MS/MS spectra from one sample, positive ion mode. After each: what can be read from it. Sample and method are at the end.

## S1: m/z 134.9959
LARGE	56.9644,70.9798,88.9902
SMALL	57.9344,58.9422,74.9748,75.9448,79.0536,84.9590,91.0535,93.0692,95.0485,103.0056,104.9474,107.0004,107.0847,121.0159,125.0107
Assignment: Reads as calcium adduct ion (CaC2H7O4+). Confidence 0.93. Eluted at 999 s.

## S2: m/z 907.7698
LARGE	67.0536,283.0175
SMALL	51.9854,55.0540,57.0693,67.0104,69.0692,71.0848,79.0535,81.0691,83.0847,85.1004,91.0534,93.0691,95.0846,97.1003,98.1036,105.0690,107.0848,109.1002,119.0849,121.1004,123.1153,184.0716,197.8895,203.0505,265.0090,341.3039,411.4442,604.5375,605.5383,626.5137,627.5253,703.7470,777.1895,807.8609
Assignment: The ion is C57H104NaO6+. This scan alone may not settle the call. Eluted at 997 s.

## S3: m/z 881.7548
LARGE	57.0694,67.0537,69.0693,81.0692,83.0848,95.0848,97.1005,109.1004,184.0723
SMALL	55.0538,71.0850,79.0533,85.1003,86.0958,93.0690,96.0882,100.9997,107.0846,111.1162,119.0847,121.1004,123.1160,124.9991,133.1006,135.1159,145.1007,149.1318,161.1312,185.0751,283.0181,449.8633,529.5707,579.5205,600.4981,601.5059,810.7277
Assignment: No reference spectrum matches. Formula: undetermined. Small ions: 149.1318 C11H17+, 145.1007 C11H13+, 135.1159 C10H15+, 133.1006 C10H13+, 123.1160 C9H15+, 121.1004 C9H13+, 119.0847 C9H11+, 111.1162 C8H15+, 109.1004 C8H13+, 107.0846 C8H11+, 97.1005 C7H13+, 95.0848 C7H11+, 93.0690 C7H9+, 86.0958 C5H12N+, 83.0848 C6H11+, 81.0692 C6H9+, 79.0533 C6H7+, 71.0850 C5H11+, 69.0693 C5H9+, 67.0537 C5H7+, 57.0694 C4H9+, 55.0538 C4H7+. Eluted at 998 s.

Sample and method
Source: Homo sapiens
Instrument: Orbitrap Fusion Lumos
Extract: cold ethanol protein precipitation
Material: plasma (NIST SRM 1950)
Method: C18 HSS T3, positive mode
Project: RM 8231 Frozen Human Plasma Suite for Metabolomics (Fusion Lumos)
